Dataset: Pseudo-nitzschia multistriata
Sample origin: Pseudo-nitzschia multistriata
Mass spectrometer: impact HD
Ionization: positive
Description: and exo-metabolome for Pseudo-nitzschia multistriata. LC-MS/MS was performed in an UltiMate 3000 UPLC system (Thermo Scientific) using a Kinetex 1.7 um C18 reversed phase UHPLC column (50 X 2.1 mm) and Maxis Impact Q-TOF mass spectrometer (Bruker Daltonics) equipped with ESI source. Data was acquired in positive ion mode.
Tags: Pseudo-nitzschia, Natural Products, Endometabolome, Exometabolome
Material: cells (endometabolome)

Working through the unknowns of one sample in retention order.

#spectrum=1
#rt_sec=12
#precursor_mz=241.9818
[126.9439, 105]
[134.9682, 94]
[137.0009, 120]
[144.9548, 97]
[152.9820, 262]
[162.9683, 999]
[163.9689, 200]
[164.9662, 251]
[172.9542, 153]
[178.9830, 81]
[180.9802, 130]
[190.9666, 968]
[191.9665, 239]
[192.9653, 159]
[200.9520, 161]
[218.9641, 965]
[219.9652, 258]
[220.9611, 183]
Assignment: Likely inorganic or metal-containing ion.

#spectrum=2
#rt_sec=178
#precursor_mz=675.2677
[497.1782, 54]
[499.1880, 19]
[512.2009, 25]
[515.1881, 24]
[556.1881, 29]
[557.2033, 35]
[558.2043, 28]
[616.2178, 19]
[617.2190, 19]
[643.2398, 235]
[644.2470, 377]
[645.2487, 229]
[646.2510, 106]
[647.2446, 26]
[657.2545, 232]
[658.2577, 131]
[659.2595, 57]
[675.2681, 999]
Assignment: Mass differences fit H2O to 657.2545, CH4O to 643.2398. Ranked ion formulas (unconfirmed): C32H40FN4O11+ 0.45; C35H39N4O10+ 0.10. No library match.

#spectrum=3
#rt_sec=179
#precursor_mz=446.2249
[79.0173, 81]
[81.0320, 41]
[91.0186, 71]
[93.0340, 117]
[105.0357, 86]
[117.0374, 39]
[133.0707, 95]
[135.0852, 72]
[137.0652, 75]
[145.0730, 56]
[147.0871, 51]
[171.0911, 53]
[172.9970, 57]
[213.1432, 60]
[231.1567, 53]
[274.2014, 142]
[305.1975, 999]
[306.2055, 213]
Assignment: Fragments with one fitting formula: 171.0911 C11H11N2+, 93.0340 C6H5O+. No confident formula. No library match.

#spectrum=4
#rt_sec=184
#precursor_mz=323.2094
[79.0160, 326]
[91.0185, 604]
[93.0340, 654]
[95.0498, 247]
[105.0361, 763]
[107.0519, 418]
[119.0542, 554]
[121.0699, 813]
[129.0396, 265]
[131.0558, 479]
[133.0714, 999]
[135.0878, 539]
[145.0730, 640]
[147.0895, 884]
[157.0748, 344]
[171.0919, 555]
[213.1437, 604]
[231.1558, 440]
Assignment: Fragments with one fitting formula: 171.0919 C11H11N2+, 93.0340 C6H5O+. No confident formula. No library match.

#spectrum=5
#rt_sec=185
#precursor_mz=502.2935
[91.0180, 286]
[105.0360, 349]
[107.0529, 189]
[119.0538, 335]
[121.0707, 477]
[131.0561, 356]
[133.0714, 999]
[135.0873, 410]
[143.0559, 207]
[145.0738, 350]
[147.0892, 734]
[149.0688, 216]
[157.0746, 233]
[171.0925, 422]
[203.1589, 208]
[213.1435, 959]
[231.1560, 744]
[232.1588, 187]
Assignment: No confident formula. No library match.

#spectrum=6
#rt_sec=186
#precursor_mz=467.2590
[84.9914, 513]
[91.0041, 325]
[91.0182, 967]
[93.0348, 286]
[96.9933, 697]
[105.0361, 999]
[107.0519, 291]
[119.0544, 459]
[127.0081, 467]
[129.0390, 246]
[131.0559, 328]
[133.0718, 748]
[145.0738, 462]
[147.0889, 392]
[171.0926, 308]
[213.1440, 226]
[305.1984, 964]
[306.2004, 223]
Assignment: No confident formula. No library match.

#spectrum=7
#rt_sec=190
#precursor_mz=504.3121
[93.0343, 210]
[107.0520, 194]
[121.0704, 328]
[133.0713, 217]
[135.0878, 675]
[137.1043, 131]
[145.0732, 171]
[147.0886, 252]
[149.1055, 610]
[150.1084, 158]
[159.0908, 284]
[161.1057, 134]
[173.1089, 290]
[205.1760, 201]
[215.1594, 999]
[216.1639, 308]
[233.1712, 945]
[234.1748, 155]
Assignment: No confident formula. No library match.

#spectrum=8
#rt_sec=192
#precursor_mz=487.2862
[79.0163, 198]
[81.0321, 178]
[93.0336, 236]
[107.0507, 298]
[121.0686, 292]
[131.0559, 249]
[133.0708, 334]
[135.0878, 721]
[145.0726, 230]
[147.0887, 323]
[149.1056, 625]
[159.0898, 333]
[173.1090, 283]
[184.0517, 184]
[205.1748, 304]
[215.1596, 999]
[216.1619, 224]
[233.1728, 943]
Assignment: Fragments with one fitting formula: 93.0336 C6H5O+. No confident formula. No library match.

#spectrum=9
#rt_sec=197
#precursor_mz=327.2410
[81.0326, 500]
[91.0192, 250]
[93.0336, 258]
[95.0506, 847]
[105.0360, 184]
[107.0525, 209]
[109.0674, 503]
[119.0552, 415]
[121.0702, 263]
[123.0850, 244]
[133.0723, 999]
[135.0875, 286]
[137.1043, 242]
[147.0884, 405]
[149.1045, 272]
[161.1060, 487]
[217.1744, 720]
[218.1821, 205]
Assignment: Fragments with one fitting formula: 93.0336 C6H5O+. No confident formula. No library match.

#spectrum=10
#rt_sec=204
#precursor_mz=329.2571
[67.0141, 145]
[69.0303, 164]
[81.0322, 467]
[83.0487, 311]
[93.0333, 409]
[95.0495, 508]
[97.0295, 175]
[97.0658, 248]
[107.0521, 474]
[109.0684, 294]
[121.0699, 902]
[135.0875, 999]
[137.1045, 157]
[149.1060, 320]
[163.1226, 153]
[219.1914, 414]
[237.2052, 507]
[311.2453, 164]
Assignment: Mass differences fit H2O to 311.2453. Fragments with one fitting formula: 163.1226 C10H15N2+, 95.0495 C6H7O+, 93.0333 C6H5O+, 83.0487 C5H7O+. No confident formula. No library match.

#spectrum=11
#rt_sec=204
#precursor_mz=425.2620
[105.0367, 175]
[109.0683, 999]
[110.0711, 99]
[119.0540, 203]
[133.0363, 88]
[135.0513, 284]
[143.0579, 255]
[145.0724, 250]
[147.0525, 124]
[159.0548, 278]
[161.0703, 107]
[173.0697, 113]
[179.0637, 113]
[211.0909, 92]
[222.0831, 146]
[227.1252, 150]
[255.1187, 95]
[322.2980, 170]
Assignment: No confident formula. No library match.

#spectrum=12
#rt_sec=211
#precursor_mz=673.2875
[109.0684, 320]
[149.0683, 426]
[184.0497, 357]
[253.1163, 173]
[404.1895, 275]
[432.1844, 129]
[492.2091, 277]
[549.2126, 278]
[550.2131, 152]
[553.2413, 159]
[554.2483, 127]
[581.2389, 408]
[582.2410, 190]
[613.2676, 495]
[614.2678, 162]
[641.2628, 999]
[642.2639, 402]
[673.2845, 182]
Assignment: Likely formula C36H40N4O9 ([M+H]+, ion C36H41N4O9+).
Peaks:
  184.0497: C10H6N3O+
  492.2091: C24H32N2O9+•
  549.2126: C31H33O9+
  554.2483: C29H36N3O8+
  581.2389: C33H33N4O6+ (loss of C3H8O3)
  641.2628: C35H37N4O8+ (loss of CH4O)
  673.2845: C36H41N4O9+ (precursor)

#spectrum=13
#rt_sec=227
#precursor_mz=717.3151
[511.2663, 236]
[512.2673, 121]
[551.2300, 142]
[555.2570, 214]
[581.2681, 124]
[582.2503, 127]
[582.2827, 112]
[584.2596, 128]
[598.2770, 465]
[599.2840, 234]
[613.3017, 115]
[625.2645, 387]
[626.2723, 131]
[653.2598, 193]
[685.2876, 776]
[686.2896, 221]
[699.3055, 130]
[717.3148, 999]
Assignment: Mass differences fit CH4O to 685.2876. No confident formula. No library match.

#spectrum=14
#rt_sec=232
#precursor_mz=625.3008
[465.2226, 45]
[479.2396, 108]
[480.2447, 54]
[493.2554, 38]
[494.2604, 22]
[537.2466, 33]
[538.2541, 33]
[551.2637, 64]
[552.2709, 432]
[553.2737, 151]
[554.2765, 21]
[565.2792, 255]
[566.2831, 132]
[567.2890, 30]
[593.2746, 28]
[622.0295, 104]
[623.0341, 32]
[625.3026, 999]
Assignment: Likely formula C36H40N4O6 ([M+H]+, ion C36H41N4O6+).

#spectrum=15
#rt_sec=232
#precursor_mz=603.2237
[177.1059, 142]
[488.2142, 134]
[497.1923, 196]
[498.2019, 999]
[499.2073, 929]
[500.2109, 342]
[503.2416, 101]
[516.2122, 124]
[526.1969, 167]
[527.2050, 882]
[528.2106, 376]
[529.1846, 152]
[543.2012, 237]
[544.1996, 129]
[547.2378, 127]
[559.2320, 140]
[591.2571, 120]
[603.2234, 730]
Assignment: Mass differences fit CO2 to 559.2320, C2H4O2 to 543.2012. No confident formula. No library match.

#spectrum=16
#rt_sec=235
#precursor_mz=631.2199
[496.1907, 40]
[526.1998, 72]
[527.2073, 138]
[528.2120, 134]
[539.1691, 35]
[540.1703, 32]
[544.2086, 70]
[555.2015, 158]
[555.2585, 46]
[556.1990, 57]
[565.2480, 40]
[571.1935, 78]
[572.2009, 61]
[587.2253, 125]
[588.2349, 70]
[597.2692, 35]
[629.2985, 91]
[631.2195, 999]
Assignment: Likely formula C36H30N4O7 ([M+H]+, ion C36H31N4O7+).

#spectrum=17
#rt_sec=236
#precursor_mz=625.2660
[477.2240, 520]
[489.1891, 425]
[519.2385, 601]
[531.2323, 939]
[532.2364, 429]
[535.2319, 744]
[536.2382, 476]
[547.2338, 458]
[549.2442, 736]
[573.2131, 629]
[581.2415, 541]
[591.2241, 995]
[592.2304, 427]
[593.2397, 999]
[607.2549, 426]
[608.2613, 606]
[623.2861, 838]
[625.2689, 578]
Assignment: Likely formula C35H36N4O7 ([M+H]+, ion C35H37N4O7+). Class: Tetrapyrroles and derivatives.
Peaks:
  535.2319: C29H33N3O7+•
  536.2382: C29H34N3O7+ (loss of C6H3N)
  547.2338: C33H31N4O4+ (loss of C2H6O3)
  573.2131: C34H29N4O5+ (loss of CH8O2)
  591.2241: C34H31N4O6+ (loss of CH6O)
  593.2397: C34H33N4O6+ (loss of CH4O)
  607.2549: C35H35N4O6+ (loss of H2O)
  608.2613: C35H36N4O6+•
  625.2689: C35H37N4O7+ (precursor)

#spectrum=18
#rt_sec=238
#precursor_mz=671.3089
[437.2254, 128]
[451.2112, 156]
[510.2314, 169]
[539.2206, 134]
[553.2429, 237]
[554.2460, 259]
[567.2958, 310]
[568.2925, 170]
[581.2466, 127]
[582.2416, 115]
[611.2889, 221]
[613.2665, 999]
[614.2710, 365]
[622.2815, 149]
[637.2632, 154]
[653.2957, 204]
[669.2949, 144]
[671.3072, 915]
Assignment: Ion formula probably C37H43N4O8+. This scan alone may not settle the call.
Peaks:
  437.2254: C34H29+
  451.2112: C27H31O6+
  510.2314: C35H30N2O2+•
  539.2206: C35H29N3O3+•
  553.2429: C32H33N4O5+
  613.2665: C34H37N4O7+ (loss of C3H6O)
  653.2957: C37H41N4O7+ (loss of H2O)
  671.3072: C37H43N4O8+ (precursor)

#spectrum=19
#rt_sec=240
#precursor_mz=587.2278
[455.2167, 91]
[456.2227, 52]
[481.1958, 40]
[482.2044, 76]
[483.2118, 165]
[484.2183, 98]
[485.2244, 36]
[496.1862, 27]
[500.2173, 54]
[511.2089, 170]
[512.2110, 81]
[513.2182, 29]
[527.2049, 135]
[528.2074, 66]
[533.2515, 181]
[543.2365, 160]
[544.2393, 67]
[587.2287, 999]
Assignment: Mass differences fit CO2 to 543.2365, C2H4O2 to 527.2049. No confident formula. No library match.

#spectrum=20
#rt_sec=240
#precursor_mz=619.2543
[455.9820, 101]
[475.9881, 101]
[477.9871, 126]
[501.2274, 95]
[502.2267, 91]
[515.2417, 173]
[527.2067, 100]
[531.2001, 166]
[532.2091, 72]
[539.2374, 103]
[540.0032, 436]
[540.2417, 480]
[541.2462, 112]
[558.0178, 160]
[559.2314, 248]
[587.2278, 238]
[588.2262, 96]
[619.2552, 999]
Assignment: Mass differences fit CH4O to 587.2278, C2H4O2 to 559.2314. No confident formula. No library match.

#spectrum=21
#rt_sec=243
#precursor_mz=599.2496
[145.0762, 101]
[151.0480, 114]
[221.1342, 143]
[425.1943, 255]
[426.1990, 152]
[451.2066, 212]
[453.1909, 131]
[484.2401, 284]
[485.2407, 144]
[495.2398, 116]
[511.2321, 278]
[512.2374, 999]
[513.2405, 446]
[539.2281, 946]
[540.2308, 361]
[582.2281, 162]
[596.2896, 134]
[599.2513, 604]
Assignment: Mass differences fit C2H4O2 to 539.2281, C6H10O4 to 453.1909. Fragments with one fitting formula: 145.0762 C9H9N2+. No confident formula. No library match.

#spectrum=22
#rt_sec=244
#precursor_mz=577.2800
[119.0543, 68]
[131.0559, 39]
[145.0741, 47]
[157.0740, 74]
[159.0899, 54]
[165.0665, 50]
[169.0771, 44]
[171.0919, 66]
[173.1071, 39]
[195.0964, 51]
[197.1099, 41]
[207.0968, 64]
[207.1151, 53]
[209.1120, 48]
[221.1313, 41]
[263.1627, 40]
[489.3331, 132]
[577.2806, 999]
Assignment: Fragments with one fitting formula: 173.1071 C11H13N2+, 171.0919 C11H11N2+. No confident formula. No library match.

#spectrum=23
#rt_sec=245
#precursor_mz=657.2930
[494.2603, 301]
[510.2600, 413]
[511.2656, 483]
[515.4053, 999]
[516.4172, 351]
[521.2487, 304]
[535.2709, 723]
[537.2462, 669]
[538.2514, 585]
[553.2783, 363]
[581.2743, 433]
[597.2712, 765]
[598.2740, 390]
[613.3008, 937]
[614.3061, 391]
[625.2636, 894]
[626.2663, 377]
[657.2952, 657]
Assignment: Ion formula probably C36H41N4O8+. This ion alone may not settle the call.
Peaks:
  494.2603: C35H32N3+
  510.2600: C28H36N3O6+
  535.2709: C33H35N4O3+
  537.2462: C29H35N3O7+•
  581.2743: C34H37N4O5+ (loss of C2H4O3)
  597.2712: C34H37N4O6+ (loss of C2H4O2)
  613.3008: C35H41N4O6+ (loss of CO2)
  625.2636: C35H37N4O7+ (loss of CH4O)
  657.2952: C36H41N4O8+ (precursor)

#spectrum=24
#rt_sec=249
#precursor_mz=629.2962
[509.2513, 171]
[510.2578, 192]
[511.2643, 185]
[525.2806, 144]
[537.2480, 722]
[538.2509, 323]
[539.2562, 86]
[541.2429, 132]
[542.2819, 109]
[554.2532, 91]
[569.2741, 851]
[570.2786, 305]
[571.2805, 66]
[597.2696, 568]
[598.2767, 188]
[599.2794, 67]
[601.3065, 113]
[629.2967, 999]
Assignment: Mass differences fit CH4O to 597.2696, C2H4O2 to 569.2741. No confident formula. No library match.

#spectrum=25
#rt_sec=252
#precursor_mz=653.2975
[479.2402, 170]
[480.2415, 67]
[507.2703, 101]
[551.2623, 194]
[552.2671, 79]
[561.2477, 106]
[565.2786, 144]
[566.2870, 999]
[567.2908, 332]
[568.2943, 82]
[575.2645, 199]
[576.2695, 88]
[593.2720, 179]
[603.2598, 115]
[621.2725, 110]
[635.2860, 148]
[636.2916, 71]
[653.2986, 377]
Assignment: Likely formula C37H40N4O7 ([M+H]+, ion C37H41N4O7+).
